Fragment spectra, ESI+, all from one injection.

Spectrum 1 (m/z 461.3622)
x=95.085, rel_int=37
x=100.112, rel_int=78
x=123.041, rel_int=50
x=149.023, rel_int=999, label=C8H5O3+
x=181.083, rel_int=38
x=191.099, rel_int=26
x=255.120, rel_int=87
x=265.285, rel_int=23
x=269.136, rel_int=67
x=329.156, rel_int=64
x=387.171, rel_int=81
x=389.248, rel_int=38
x=421.947, rel_int=24
x=457.061, rel_int=29
x=461.359, rel_int=143, label=precursor
-> C29H49O4+; most likely C29H48O4 as [M+H]+. No structure assigned. Likely class: Benzene and substituted derivatives. Estimated probability 0.90. Eluted at 5109 s.
Possible structures for C29H48O4 [M+H]+ (probability): 1-O-decyl 2-O-undecyl benzene-1,2-dicarboxylate, CCCCCCCCCCCOC(=O)c1ccccc1C(=O)OCCCCCCCCCC 0.16; 2-henicosoxycarbonylbenzoic acid, CCCCCCCCCCCCCCCCCCCCCOC(=O)c1ccccc1C(=O)O 0.10; 2-O-heptan-2-yl 1-O-tetradecyl benzene-1,2-dicarboxylate, CCCCCCCCCCCCCCOC(=O)c1ccccc1C(=O)OC(C)CCCCC 0.03; something else 0.71

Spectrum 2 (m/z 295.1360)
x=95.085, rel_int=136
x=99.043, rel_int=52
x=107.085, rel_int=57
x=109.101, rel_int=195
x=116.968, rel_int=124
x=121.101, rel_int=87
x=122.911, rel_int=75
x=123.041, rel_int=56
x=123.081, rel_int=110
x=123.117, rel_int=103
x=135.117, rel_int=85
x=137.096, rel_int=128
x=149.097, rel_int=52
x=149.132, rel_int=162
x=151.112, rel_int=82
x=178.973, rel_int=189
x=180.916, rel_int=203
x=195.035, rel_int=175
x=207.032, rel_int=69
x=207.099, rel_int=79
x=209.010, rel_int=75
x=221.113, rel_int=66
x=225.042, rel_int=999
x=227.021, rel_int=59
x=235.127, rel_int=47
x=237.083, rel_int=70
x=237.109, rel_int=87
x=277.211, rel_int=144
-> Likely siloxane background ion. Estimated probability 0.95. Eluted at 5111 s.

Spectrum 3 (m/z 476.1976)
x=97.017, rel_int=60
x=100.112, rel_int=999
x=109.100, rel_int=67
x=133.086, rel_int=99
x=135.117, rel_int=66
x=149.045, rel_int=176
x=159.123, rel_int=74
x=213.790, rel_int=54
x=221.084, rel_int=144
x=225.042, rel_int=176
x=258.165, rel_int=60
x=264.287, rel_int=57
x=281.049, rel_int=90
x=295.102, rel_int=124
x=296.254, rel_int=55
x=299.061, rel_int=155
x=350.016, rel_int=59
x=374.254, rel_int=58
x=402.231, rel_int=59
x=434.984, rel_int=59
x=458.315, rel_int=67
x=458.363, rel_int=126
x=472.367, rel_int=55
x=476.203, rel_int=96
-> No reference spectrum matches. No confident formula. By mass alone: 135.117 C10H15+, 100.112 C6H14N+. Eluted at 5126 s.

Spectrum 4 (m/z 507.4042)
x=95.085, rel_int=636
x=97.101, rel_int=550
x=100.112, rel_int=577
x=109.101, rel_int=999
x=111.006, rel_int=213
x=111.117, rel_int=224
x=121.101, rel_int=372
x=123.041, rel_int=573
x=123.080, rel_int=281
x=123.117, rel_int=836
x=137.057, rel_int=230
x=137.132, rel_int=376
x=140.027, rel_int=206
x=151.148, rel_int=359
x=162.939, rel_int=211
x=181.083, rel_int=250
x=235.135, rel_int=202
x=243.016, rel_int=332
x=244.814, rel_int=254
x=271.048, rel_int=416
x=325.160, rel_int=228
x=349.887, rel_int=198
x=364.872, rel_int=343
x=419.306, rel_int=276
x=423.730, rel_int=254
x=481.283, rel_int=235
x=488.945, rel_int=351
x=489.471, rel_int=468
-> Ion formula probably C31H55O5+. This scan alone may not settle the call. Eluted at 5130 s.

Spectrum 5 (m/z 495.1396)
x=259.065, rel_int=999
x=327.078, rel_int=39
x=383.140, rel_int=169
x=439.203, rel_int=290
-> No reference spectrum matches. Ranked ion formulas (unconfirmed): C20H28N2NaO9S+ (score 0.23, explains 77%). Eluted at 5132 s.

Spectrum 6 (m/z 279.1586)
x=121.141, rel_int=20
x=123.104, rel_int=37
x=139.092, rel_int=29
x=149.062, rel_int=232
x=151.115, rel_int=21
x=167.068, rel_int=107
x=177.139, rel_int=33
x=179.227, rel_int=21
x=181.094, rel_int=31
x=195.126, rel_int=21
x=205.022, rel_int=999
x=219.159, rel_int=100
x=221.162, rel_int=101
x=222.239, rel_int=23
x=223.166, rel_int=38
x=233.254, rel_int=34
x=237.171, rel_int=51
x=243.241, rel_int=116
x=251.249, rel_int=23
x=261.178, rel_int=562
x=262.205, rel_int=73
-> Composition C16H23O4+; not identified further. This scan alone may not settle the call. Some main peaks are unassigned, so the spectrum may be mixed. Eluted at 5138 s.

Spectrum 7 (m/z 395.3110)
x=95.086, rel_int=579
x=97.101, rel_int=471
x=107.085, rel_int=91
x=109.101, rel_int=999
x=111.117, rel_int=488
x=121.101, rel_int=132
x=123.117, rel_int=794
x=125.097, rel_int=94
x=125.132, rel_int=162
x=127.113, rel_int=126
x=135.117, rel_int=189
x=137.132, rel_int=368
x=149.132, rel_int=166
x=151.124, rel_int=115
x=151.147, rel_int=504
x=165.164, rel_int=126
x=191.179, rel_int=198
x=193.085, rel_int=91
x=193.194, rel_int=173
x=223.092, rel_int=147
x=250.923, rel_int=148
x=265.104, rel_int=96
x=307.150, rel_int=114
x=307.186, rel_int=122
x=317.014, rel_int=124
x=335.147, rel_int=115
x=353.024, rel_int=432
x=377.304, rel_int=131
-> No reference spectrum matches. Ranked ion formulas (unconfirmed): C19H43N2O6+ (score 0.21, explains 77%). By mass alone: 165.164 C12H21+, 151.147 C11H19+, 149.132 C11H17+, 137.132 C10H17+, 135.117 C10H15+, 125.132 C9H17+, 125.097 C8H13O+, 123.117 C9H15+, 121.101 C9H13+, 111.117 C8H15+, 109.101 C8H13+, 107.085 C8H11+, 97.101 C7H13+, 95.086 C7H11+. Eluted at 5144 s.

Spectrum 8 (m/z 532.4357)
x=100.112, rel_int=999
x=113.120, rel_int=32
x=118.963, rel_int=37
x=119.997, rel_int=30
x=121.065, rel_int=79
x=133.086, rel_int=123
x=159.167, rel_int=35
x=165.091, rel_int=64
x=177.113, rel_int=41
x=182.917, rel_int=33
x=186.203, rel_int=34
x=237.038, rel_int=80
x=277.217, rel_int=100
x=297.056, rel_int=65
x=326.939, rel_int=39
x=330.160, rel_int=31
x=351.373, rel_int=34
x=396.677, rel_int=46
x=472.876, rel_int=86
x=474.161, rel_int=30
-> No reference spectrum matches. Ranked ion formulas (unconfirmed): C33H58NO4+ (score 0.78, explains 49%). Assuming C33H58NO4+: main product ions: 277.217 C18H29O2+, 165.091 C10H13O2+, 121.065 C8H9O+, 100.112 C6H14N+. Eluted at 5153 s.

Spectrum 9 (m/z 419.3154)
x=95.086, rel_int=42, label=C7H11+
x=100.112, rel_int=90
x=109.101, rel_int=73, label=C8H13+
x=119.086, rel_int=48, label=C9H11+
x=120.157, rel_int=28
x=123.042, rel_int=106
x=123.847, rel_int=39
x=137.057, rel_int=57
x=149.023, rel_int=999, label=C8H5O3+
x=153.091, rel_int=36
x=165.160, rel_int=39
x=197.078, rel_int=63
x=222.896, rel_int=29
x=271.113, rel_int=56
x=304.926, rel_int=82
x=331.296, rel_int=35
x=359.043, rel_int=32
x=360.838, rel_int=163
x=361.017, rel_int=178
x=401.304, rel_int=70, label=C26H41O3+ loss of H2O
-> [M+H]+ of C26H42O4; a weak lead is Diisononyl phthalate, CC(C)CCCCCCOC(=O)c1ccccc1C(=O)OCCCCCCC(C)C or something close to it. Estimated probability 0.55. Eluted at 5160 s.
Possible structures for C26H42O4 [M+H]+ (probability): Diisononyl phthalate, CC(C)CCCCCCOC(=O)c1ccccc1C(=O)OCCCCCCC(C)C 0.50; something else 0.50

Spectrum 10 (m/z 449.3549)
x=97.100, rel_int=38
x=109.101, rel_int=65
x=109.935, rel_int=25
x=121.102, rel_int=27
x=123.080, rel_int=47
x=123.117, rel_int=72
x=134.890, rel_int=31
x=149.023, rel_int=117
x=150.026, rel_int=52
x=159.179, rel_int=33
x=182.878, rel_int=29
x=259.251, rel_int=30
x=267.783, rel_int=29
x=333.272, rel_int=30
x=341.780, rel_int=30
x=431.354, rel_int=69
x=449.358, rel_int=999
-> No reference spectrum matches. No confident formula. By mass alone: 123.117 C9H15+, 123.080 C8H11O+, 121.102 C9H13+, 109.101 C8H13+. Eluted at 5161 s.

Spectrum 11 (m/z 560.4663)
x=100.112, rel_int=999, label=C6H14N+
x=123.042, rel_int=80
x=123.904, rel_int=64
x=131.026, rel_int=59
x=181.082, rel_int=88
x=198.177, rel_int=51
x=250.791, rel_int=53
x=255.119, rel_int=65
x=265.127, rel_int=62
x=540.564, rel_int=49
x=549.935, rel_int=50
-> Ion formula probably C35H62NO4+. This scan alone may not settle the call. Estimated probability 0.74. Eluted at 5164 s.

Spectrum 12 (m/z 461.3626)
x=95.085, rel_int=29
x=100.112, rel_int=59
x=101.992, rel_int=26
x=120.898, rel_int=25
x=123.042, rel_int=40
x=137.057, rel_int=36
x=149.023, rel_int=999, label=C8H5O3+
x=177.050, rel_int=28
x=181.083, rel_int=49
x=195.098, rel_int=56
x=197.077, rel_int=44
x=208.160, rel_int=28
x=209.112, rel_int=34
x=227.258, rel_int=24
x=232.229, rel_int=26
x=255.120, rel_int=181
x=269.135, rel_int=53
x=281.828, rel_int=30
x=329.154, rel_int=54
x=348.918, rel_int=30
x=387.171, rel_int=131
x=389.258, rel_int=54
x=394.942, rel_int=25
x=395.755, rel_int=26
x=404.850, rel_int=27
x=447.304, rel_int=23
x=461.358, rel_int=169, label=precursor
-> C29H49O4+; most likely C29H48O4 as [M+H]+. No structure assigned. Likely class: Benzene and substituted derivatives. This scan alone may not settle the call. Estimated probability 0.86. Eluted at 5170 s.
Possible structures for C29H48O4 [M+H]+ (probability): 1-O-decyl 2-O-undecyl benzene-1,2-dicarboxylate, CCCCCCCCCCCOC(=O)c1ccccc1C(=O)OCCCCCCCCCC 0.13; 2-henicosoxycarbonylbenzoic acid, CCCCCCCCCCCCCCCCCCCCCOC(=O)c1ccccc1C(=O)O 0.08; something else 0.79

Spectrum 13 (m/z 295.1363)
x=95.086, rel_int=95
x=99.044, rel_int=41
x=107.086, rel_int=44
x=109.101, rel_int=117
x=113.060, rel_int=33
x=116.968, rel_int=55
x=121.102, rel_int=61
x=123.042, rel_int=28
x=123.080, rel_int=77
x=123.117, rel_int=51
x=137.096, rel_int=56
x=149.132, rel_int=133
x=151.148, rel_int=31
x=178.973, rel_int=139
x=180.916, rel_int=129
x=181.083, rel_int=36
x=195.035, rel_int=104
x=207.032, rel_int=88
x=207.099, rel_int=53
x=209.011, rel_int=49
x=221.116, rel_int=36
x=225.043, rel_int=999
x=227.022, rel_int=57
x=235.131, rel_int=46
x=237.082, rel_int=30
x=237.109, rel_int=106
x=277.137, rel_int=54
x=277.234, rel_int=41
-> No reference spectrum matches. No confident formula. By mass alone: 149.132 C11H17+, 137.096 C9H13O+, 123.117 C9H15+, 123.080 C8H11O+, 121.102 C9H13+, 109.101 C8H13+, 95.086 C7H11+. Eluted at 5172 s.

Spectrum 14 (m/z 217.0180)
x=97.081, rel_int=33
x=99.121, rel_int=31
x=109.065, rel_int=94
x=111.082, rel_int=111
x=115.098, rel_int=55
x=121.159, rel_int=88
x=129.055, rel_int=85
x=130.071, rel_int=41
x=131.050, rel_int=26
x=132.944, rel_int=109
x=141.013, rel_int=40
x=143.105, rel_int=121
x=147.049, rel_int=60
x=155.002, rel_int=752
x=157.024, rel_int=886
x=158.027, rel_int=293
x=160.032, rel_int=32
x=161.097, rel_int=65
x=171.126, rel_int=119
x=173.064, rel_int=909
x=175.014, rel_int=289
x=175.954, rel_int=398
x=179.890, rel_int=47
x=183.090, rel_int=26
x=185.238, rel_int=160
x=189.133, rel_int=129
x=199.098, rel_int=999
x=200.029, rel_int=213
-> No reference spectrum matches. No confident formula. By mass alone: 129.055 C6H9O3+, 109.065 C7H9O+. Eluted at 5174 s.

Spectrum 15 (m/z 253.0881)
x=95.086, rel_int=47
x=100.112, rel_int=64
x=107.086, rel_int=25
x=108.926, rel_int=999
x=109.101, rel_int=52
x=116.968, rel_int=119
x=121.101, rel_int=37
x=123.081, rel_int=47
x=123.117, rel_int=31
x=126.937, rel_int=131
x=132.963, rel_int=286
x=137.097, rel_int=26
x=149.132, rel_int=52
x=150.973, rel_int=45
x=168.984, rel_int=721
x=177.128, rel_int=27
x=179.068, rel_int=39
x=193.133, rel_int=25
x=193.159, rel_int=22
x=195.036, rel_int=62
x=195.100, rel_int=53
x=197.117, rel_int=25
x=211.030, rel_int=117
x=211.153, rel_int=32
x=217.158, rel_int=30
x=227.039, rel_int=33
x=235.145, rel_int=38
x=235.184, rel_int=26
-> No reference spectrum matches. No confident formula. By mass alone: 149.132 C11H17+, 109.101 C8H13+. Eluted at 5183 s.

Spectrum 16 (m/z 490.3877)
x=100.112, rel_int=999, label=C6H14N+
x=123.116, rel_int=39
x=130.940, rel_int=35
x=188.134, rel_int=33
x=255.116, rel_int=41
x=279.340, rel_int=38
x=395.322, rel_int=44
x=401.039, rel_int=37
x=407.739, rel_int=37
x=428.709, rel_int=33
x=477.024, rel_int=44
-> Ion formula probably C30H52NO4+. Estimated probability 0.85. Eluted at 5193 s.

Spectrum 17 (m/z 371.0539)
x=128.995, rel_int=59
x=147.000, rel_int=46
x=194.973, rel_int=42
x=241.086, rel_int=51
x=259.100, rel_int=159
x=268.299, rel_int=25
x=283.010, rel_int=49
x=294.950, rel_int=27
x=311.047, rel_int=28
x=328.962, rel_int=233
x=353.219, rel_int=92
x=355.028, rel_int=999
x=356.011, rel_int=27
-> Likely metal adduct ion. This scan alone may not settle the call. Estimated probability 0.76. Eluted at 5206 s.

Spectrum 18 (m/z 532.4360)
x=99.064, rel_int=38
x=100.112, rel_int=999, label=C6H14N+
x=123.117, rel_int=44, label=C9H15+
x=133.086, rel_int=76
x=150.131, rel_int=29
x=150.966, rel_int=27
x=165.090, rel_int=97, label=C10H13O2+
x=196.094, rel_int=30
x=233.788, rel_int=32
x=277.216, rel_int=77, label=C18H29O2+
x=297.059, rel_int=74
x=419.273, rel_int=29
x=431.064, rel_int=43
x=466.280, rel_int=33
x=472.877, rel_int=86
x=490.880, rel_int=53
-> Ion formula probably C33H58NO4+. This scan alone may not settle the call. Estimated probability 0.61. Eluted at 5212 s.

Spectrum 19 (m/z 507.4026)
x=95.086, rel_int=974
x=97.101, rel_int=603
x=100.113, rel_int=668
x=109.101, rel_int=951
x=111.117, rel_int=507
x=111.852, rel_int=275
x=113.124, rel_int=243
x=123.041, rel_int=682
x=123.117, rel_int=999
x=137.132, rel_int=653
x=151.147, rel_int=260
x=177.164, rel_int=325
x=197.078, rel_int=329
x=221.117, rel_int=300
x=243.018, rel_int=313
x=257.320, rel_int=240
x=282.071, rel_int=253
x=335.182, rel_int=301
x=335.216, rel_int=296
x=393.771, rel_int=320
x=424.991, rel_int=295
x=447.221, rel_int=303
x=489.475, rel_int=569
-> Ion formula probably C31H55O5+. Eluted at 5213 s.

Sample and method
Organism: Mus musculus
Acquired on: LTQ Orbitrap Velos Pro
Run details: time: 7 days; method: lipidomics LC-MS/MS positive mode, LTQ Orbitrap Velos Pro; material: lung
Title: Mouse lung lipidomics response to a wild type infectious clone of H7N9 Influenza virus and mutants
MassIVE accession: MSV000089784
